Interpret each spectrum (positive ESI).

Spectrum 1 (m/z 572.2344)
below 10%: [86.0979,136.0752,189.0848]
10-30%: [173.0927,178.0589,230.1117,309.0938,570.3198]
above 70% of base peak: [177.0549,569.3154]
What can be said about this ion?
Low-mass fragments fit 136.0752 C8H10NO+. Formula: undetermined. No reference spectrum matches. Observed at 3.4 min.

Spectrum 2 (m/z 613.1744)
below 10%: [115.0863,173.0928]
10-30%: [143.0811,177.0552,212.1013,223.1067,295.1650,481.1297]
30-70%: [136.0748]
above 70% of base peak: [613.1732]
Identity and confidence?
Mass differences fit C5H8O4 to 481.1297. Low-mass fragments fit 143.0811 C6H11N2O2+, 115.0863 C5H11N2O+. Formula: undetermined. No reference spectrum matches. Observed at 3.0 min.

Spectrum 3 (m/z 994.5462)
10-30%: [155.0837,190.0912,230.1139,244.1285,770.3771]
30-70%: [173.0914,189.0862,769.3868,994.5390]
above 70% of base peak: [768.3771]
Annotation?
Low-mass fragments fit 173.0914 C7H13N2O3+. Formula: undetermined. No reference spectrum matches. Observed at 3.6 min.

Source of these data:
Species: Acinonyx jubatus
Acquired on: maXis
Preparation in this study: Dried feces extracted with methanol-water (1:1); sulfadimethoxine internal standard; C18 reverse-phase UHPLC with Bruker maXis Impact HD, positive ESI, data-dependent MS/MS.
Run details: treatment: original diet (Special Beef); health: healthy; method: C18 positive ESI maXis; material: feces
Dataset: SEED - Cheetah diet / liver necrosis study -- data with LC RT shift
